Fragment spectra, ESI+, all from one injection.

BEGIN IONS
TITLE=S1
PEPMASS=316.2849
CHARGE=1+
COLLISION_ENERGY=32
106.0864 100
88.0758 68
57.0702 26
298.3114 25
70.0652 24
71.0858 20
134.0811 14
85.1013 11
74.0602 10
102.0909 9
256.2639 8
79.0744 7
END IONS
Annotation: Likely formula C18H37NO3 ([M+H]+, ion C18H38NO3+). The spectrum may be mixed. Eluted at 14.0 min.
Peak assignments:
- 256.2639 = C16H34NO+ loss of C2H4O2
- 134.0811 = C5H12NO3+
- 106.0864 = C4H12NO2+
- 102.0909 = C5H12NO+
- 88.0758 = C4H10NO+
- 85.1013 = C6H13+
- 74.0602 = C3H8NO+
- 71.0858 = C5H11+
- 70.0652 = C4H8N+
- 57.0702 = C4H9+
Structure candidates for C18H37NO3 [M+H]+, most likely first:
- N,N-bis(2-hydroxyethyl)tetradecanamide, CCCCCCCCCCCCCC(=O)N(CCO)CCO, p=0.25
- none of these, p=0.75

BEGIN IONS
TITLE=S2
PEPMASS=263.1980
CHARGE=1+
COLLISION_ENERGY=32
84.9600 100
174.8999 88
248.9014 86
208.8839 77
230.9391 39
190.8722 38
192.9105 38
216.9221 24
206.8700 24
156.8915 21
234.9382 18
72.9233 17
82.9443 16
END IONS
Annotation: Reads as inorganic or metal-containing ion. The spectrum may be mixed. Eluted at 14.0 min.

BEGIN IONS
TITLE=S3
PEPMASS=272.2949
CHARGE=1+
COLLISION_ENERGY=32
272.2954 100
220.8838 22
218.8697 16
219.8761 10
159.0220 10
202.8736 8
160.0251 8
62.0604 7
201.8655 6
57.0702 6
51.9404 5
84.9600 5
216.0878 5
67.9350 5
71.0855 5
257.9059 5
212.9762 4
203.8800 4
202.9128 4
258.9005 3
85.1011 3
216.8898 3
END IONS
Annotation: Best ion formula, uncertain: C17H38NO+. The call may need more than this one scan. Eluted at 14.0 min.

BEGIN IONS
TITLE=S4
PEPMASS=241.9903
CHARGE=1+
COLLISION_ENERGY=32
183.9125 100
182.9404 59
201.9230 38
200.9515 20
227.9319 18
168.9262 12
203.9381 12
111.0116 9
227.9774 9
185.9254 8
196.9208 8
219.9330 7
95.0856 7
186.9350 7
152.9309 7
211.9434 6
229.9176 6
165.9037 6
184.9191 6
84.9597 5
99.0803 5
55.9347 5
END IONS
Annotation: Reads as inorganic or metal-containing ion. The spectrum may be mixed. Eluted at 14.0 min.

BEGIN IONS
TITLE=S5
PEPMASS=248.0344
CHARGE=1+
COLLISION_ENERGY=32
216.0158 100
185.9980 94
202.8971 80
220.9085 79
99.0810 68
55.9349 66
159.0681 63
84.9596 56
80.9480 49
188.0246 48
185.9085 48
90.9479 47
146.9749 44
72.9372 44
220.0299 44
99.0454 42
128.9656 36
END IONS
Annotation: Reads as inorganic or metal-containing ion. The spectrum may be mixed. Eluted at 14.0 min.

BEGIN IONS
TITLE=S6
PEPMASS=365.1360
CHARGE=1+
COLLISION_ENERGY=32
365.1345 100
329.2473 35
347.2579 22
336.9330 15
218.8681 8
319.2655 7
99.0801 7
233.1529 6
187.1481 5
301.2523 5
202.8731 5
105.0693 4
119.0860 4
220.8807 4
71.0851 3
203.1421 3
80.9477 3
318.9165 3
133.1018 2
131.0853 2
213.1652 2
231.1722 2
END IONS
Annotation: By mass alone: 133.1018 C10H13+, 131.0853 C10H11+, 119.0860 C9H11+, 105.0693 C8H9+, 71.0851 C5H11+. No confident formula. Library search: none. The spectrum may be mixed. Eluted at 14.0 min.

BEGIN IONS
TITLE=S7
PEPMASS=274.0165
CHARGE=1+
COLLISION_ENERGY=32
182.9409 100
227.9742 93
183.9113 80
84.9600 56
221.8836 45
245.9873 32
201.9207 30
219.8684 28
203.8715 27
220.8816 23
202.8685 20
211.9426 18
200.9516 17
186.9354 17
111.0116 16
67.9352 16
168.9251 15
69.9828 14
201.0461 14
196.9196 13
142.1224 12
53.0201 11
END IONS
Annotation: Reads as inorganic or metal-containing ion. Eluted at 14.0 min.

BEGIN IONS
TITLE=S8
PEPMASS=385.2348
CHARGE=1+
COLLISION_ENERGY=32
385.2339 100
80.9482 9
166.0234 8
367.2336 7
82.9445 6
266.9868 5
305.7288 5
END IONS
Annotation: Best ion formula, uncertain: C22H34NaO4+. This ion alone may not settle the call. Eluted at 14.0 min.

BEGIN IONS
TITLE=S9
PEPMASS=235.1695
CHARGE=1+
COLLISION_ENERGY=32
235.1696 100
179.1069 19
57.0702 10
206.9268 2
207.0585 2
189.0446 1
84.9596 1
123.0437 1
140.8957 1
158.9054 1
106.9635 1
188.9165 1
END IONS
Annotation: Composition C15H23O2+; not identified further. A better scan would help confirm this. Eluted at 14.0 min.
Peak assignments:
- 235.1696 = C15H23O2+ (precursor)
- 179.1069 = C11H15O2+ loss of C4H8
- 123.0437 = C7H7O2+
- 57.0702 = C4H9+
Structure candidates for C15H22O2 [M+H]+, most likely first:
- Petasol, C=C(C)C1CC2(C)C(=CC1=O)CCC(O)C2C, p=0.13
- 3,5-Ditert-butyl-4-hydroxybenzaldehyde, CC(C)(C)c1cc(C=O)cc(C(C)(C)C)c1O, p=0.05
- none of these, p=0.82

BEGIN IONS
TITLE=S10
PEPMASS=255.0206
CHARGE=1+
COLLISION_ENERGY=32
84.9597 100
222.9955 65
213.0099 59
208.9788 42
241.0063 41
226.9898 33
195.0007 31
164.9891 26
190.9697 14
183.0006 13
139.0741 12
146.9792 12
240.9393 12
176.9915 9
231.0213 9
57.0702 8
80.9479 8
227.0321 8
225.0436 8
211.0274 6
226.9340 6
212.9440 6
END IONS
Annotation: Probably not a sample metabolite as such: calcium adduct ion, CaC6H15O6S+. The spectrum may be mixed. Eluted at 14.0 min.

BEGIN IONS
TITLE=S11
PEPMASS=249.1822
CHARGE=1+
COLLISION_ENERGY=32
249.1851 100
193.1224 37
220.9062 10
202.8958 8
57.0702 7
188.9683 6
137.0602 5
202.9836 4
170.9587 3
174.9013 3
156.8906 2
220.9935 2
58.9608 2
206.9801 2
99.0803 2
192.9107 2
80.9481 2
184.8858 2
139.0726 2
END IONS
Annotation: Reads as inorganic or metal-containing ion. The spectrum may be mixed. Eluted at 14.0 min.

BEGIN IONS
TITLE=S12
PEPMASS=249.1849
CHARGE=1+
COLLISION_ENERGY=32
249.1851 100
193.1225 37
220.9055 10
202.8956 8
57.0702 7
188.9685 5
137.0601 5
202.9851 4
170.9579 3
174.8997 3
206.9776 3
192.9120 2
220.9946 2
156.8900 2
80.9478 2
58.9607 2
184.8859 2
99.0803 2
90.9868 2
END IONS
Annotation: Likely 3',5'-Bis(tert-butyl)-4'-hydroxyacetophenone, CC(=O)c1cc(C(C)(C)C)c(O)c(C(C)(C)C)c1 (C16H24O2, [M+H]+). The spectrum may be mixed. Eluted at 14.0 min.
Peak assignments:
- 249.1851 = C16H25O2+ (precursor)
- 193.1225 = C12H17O2+ loss of C4H8
- 137.0601 = C8H9O2+
- 99.0803 = C6H11O+
- 57.0702 = C4H9+
Structure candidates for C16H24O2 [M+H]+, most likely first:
- 3',5'-Bis(tert-butyl)-4'-hydroxyacetophenone, CC(=O)c1cc(C(C)(C)C)c(O)c(C(C)(C)C)c1, p=0.72
- none of these, p=0.28

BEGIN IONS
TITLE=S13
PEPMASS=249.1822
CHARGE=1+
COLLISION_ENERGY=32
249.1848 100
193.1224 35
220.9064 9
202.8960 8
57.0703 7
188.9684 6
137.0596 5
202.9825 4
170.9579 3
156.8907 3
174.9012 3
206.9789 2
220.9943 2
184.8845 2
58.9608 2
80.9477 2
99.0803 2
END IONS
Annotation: Reads as inorganic or metal-containing ion. A better scan would help confirm this. The spectrum may be mixed. Eluted at 14.0 min.

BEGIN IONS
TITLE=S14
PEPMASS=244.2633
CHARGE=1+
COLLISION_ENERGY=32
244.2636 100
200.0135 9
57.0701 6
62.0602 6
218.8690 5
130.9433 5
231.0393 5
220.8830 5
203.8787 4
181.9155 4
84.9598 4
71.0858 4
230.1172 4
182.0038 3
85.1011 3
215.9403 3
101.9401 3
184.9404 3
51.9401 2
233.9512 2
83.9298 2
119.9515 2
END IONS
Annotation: Likely formula C15H33NO ([M+H]+, ion C15H34NO+). Eluted at 14.0 min.

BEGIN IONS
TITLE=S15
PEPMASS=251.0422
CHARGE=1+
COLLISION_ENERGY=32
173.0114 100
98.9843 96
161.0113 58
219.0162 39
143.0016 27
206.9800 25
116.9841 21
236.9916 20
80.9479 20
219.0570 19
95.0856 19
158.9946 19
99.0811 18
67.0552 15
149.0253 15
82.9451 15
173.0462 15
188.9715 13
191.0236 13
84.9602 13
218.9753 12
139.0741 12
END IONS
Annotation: Reads as metal adduct ion. The spectrum may be mixed. Eluted at 14.0 min.

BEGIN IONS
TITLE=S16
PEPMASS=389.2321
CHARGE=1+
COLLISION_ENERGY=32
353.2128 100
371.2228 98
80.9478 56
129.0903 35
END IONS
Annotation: Composition C23H33O5+; not identified further. Eluted at 14.0 min.

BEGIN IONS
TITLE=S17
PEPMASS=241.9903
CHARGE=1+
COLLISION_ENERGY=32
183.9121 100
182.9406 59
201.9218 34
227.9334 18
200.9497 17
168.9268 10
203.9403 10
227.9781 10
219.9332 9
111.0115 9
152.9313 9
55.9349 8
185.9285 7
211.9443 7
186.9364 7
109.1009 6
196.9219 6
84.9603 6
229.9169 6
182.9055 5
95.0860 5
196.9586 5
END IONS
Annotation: Reads as inorganic or metal-containing ion. Eluted at 14.0 min.

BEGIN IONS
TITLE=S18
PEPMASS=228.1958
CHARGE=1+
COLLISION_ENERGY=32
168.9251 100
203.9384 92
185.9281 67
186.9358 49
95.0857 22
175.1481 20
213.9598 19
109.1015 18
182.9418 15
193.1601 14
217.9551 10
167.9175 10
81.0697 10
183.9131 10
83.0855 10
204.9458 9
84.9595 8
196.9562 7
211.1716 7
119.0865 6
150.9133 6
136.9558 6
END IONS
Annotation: Best ion formula, uncertain: C13H26NO2+. The call may need more than this one scan. Some main peaks are unassigned, so the spectrum may be mixed. The spectrum may be mixed. Eluted at 14.0 min.

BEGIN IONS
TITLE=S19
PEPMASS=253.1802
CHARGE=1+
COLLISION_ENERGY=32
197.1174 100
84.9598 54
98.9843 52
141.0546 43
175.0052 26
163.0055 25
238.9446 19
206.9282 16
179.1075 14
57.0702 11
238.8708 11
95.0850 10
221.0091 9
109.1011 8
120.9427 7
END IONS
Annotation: Best ion formula, uncertain: C15H25O3+. The spectrum may be mixed. Eluted at 14.0 min.

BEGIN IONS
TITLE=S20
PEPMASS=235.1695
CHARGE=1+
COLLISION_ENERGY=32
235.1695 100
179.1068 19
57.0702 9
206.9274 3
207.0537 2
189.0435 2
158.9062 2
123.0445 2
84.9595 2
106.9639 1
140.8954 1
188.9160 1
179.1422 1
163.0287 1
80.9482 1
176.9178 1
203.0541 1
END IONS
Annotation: Composition C15H23O2+; not identified further. A better scan would help confirm this. Eluted at 14.1 min.
Peak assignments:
- 235.1695 = C15H23O2+ (precursor)
- 179.1422 = C12H19O+ loss of C3H4O
- 179.1068 = C11H15O2+ loss of C4H8
- 123.0445 = C7H7O2+
- 57.0702 = C4H9+
Structure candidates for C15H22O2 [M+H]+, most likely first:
- Petasol, C=C(C)C1CC2(C)C(=CC1=O)CCC(O)C2C, p=0.13
- 3,5-Ditert-butyl-4-hydroxybenzaldehyde, CC(C)(C)c1cc(C=O)cc(C(C)(C)C)c1O, p=0.05
- none of these, p=0.82

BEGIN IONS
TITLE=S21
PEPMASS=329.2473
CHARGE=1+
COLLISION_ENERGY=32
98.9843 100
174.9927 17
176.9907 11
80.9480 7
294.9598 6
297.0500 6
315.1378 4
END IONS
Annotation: Composition C22H33O2+; not identified further. A better scan would help confirm this. Some main peaks are unassigned, so the spectrum may be mixed. Eluted at 14.1 min.

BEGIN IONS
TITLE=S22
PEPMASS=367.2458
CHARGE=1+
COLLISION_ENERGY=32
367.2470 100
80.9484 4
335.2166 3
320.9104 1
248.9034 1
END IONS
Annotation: Best ion formula, uncertain: C19H36NaO5+. This ion alone may not settle the call. Eluted at 14.1 min.

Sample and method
Sample origin: Homo sapiens
Acquired on: Thermo Q Exactive HF-X Orbitrap
This injection: clinical group: normal semen quality; birth outcome: Live birth; material: seminal plasma; chromatography: Reversed phase; Acquity UPLC HSS T3 C18 (100 x 2.1mm, 1.8um); seminal quality: NSQ
Dataset: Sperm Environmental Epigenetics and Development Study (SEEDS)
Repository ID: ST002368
